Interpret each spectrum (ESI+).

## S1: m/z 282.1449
> 20 %:
236.1031 [C11H14N3O3+ loss of C2H6O]
5–20 %:
190.0612 208.0718 [C9H10N3O3+ loss of C4H10O] 218.0926 [C11H12N3O2+ loss of C2H8O2]
≤ 5 %:
282.1453 [precursor]
Interpretation: [M+H]+ of C13H19N3O4; best candidate, uncertain: CCOC(=O)C(=CNc1cc(C)nn1C)C(=O)OCC. Estimated probability 0.52. Retention 1038 s.
Possible structures for C13H19N3O4 [M+H]+ (probability): CCOC(=O)C(=CNc1cc(C)nn1C)C(=O)OCC (0.52); CCOC(=O)C(=CNc1ccnn1CC)C(=O)OCC (0.06); CCOC(=O)Nc1cc(NC(=O)OCC)c(C)nc1C (0.05); other (0.37)

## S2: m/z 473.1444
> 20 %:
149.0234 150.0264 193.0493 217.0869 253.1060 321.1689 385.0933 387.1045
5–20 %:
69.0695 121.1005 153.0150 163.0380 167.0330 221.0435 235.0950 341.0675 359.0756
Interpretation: Ion formula probably C24H25O10+. This scan alone may not settle the call. Retention 1040 s.

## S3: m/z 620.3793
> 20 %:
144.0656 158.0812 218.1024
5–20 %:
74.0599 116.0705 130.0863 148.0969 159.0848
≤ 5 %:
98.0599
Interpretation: Candidate ion formulas, none certain: C34H54NO9+, score 0.82. If C34H54NO9+: fragment formulas: 218.1024 C9H16NO5+, 158.0812 C7H12NO3+. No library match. Retention 1042 s.

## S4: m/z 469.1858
> 20 %:
149.0235 [C8H5O3+] 150.0267 217.0861 [C13H13O3+]
5–20 %:
69.0697 [C5H9+] 218.0894 235.0966 [C13H15O4+]
≤ 5 %:
383.1128 [C21H19O7+ loss of C5H10O] 384.1162 401.1233 [C21H21O8+ loss of C5H8] 402.1266
Interpretation: Ion formula probably C26H29O8+. Estimated probability 0.58. Retention 1043 s.

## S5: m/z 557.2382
> 20 %:
149.0234 [C8H5O3+] 193.0495 [C10H9O4+] 217.0859 [C13H13O3+]
5–20 %:
69.0697 [C5H9+] 199.0757 [C13H11O2+] 253.1068 [C13H17O5+] 255.0867 [C12H15O6+] 341.0648 [C18H13O7+] 427.1476
≤ 5 %:
261.1133 383.1190
Interpretation: Ion formula probably C30H37O10+. Estimated probability 0.57. Retention 1046 s.

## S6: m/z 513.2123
> 20 %:
149.0234 [C8H5O3+] 193.0497 [C10H9O4+] 217.0861 [C13H13O3+] 341.0658 [C18H13O7+] 359.0764 [C18H15O8+] 427.1389 [C23H23O8+ loss of C5H10O]
5–20 %:
69.0697 [C5H9+] 104.1069 199.0753 [C13H11O2+] 261.1123 [C15H17O4+]
≤ 5 %:
235.0959 [C13H15O4+]
Interpretation: Ion formula probably C28H33O9+. Estimated probability 0.56. Retention 1048 s.

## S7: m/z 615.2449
> 20 %:
521.2180 523.1974 [C30H27N4O5+ loss of C3H8O3] 524.2015 542.2156 [C30H30N4O6+•] 543.2367 571.2738 572.2770
5–20 %:
466.1982 [C25H28N3O6+] 492.1796 [C31H26NO5+] 494.1702 [C29H24N3O5+] 495.2504 [C31H33N3O3+•] 497.2176 498.2253 522.2213 523.1338 527.2640 [C31H35N4O4+ loss of C2O4] 542.1493 553.2617 554.2476 571.1428 571.1834 [C30H27N4O8+ loss of C3H8] 597.2564
≤ 5 %:
453.2289 [C28H29N4O2+] 493.1945 493.2457 542.1121 544.2432 [C31H34N3O6+ loss of C2HNO2]
Interpretation: Likely formula C33H34N4O8 ([M+H]+, ion C33H35N4O8+). This scan alone may not settle the call. Estimated probability 0.86. Retention 1049 s.

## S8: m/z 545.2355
> 20 %:
321.1696 [C18H25O5+] 459.1627 [C22H28NaO9+ loss of C5H10O] 545.2354 [precursor]
5–20 %:
149.0257 184.0734 [C9H12O4+•] 217.0859 [C13H13O3+] 225.0734 [C9H14NaO5+] 253.1069 [C13H17O5+] 361.1622 [C18H26NaO6+] 460.1656
≤ 5 %:
167.0336 [C8H7O4+] 185.0774 322.1729 373.0902 [C17H18NaO8+]
Interpretation: Likely formula C27H38O10 ([M+Na]+, ion C27H38NaO10+). Estimated probability 0.87. Retention 1050 s.

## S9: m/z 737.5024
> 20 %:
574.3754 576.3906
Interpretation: Ion formula C36H74NaO13+; adduct and structure open. Another ion of the same compound would help confirm this. Retention 1058 s.

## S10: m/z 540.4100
> 20 %:
57.0333 [C3H5O+] 59.0489 [C3H7O+] 81.0696 [C6H9+] 99.0802 [C6H11O+] 115.0751 [C6H11O2+] 157.1222 [C9H17O2+] 339.2886
5–20 %:
69.0699 [C5H9+] 75.0441 [C3H7O2+] 79.0544 [C6H7+] 83.0854 [C6H11+] 87.0444 [C4H7O2+] 95.0859 [C7H11+] 97.0651 [C6H9O+] 97.1016 [C7H13+] 101.0963 [C6H13O+] 109.1015 [C8H13+] 116.0793 117.0550 [C5H9O3+] 117.0909 [C6H13O2+] 121.1014 [C9H13+] 135.1175 [C10H15+] 149.0238 [C8H5O3+] 149.1337 158.1266 184.0729 [C9H12O4+•] 247.2438 259.0959 265.2527 [C18H33O+] 340.2962
Interpretation: Likely formula C27H54O9 ([M+NH4]+, ion C27H58NO9+). Likely class: Organooxygen compounds. Estimated probability 0.87. Retention 1061 s.
Possible structures for C27H54O9 [M+NH4]+ (probability): C=CCOCC(C)OCC(C)OCC(C)OCC(C)OCC(C)OCC(C)OCC(C)OCC(C)O (in silico) (0.19); C=CCOC(C)COC(C)COC(C)COC(C)COC(C)COC(C)COC(C)COC(C)CO (in silico) (0.03); other (0.78)

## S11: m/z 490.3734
> 20 %:
104.1067 [C5H14NO+] 132.1018 [C6H14NO2+] 490.3735 [precursor]
5–20 %:
105.1099
Interpretation: [M+H]+ of C26H51NO7; probably LDGCC 16:0, CCCCCCCCCCCCCCCC(=O)OCC(O)COC(OCC[N+](C)(C)C)C(=O)[O-] or a near isomer. Estimated probability 0.84. Retention 1065 s.
Possible structures for C26H51NO7 [M+H]+ (probability): LDGCC 16:0, CCCCCCCCCCCCCCCC(=O)OCC(O)COC(OCC[N+](C)(C)C)C(=O)[O-] (0.84); other (0.16)

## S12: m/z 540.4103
> 20 %:
57.0333 [C3H5O+] 59.0490 [C3H7O+] 81.0699 [C6H9+] 99.0803 [C6H11O+] 115.0753 [C6H11O2+] 157.1225 [C9H17O2+]
5–20 %:
75.0439 [C3H7O2+] 97.0647 [C6H9O+] 117.0913 [C6H13O2+]
Interpretation: Likely formula C27H54O9 ([M+NH4]+, ion C27H58NO9+). Likely class: Organooxygen compounds. Estimated probability 0.90. Retention 1070 s.
Possible structures for C27H54O9 [M+NH4]+ (probability): C=CCOCC(C)OCC(C)OCC(C)OCC(C)OCC(C)OCC(C)OCC(C)OCC(C)O (in silico) (0.19); C=CCOC(C)COC(C)COC(C)COC(C)COC(C)COC(C)COC(C)COC(C)CO (in silico) (0.03); other (0.78)

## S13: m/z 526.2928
> 20 %:
86.0962 [C5H12N+] 124.9998 [C2H6O4P+] 163.0154 [C5H8O4P+] 181.0260 [C5H10O5P+] 184.0733 [C5H15NO4P+]
5–20 %:
71.0728 91.0539 [C7H7+] 119.0853 [C9H11+] 235.0367 [C8H12O6P+]
≤ 5 %:
79.0539 [C6H7+] 81.0696 [C6H9+] 93.0695 [C7H9+] 105.0696 [C8H9+] 133.1005 [C10H13+]
Interpretation: Ion formula probably C27H45NO7P+. Likely class: Glycerophospholipids. Estimated probability 0.78. Retention 1073 s.

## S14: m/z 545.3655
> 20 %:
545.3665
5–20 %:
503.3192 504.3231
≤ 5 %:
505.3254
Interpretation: Ion formula C27H54NaO9+; adduct and structure open. Another ion of the same compound would help confirm this. Retention 1078 s.

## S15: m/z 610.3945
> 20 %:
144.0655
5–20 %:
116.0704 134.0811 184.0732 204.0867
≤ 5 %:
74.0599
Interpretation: Low-mass fragments fit 144.0655 C6H10NO3+, 134.0811 C5H12NO3+, 116.0704 C5H10NO2+. Candidate ion formulas, none certain: C33H56NO9+, score 0.84. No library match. Retention 1082 s.

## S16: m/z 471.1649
> 20 %:
149.0234 [C8H5O3+] 193.0497 [C10H9O4+] 217.0860 [C13H13O3+] 341.0658 [C18H13O7+]
5–20 %:
69.0704 [C5H9+] 150.0267 199.0754 [C13H11O2+] 261.1123 [C15H17O4+] 359.0763 [C18H15O8+] 385.0920 [C20H17O8+ loss of C5H10O]
≤ 5 %:
342.0689 471.1642 [precursor]
Interpretation: Ion formula probably C25H27O9+. May be an in-source fragment. Estimated probability 0.86. Retention 1092 s.

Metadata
Source given for the study: environmental samples
MS platform: Q Exactive
Preparation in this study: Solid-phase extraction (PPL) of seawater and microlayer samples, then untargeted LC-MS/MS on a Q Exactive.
Setting: seaspray mesocosm
Material: total organic matter
Extract: solid-phase extraction (PPL)
Dataset: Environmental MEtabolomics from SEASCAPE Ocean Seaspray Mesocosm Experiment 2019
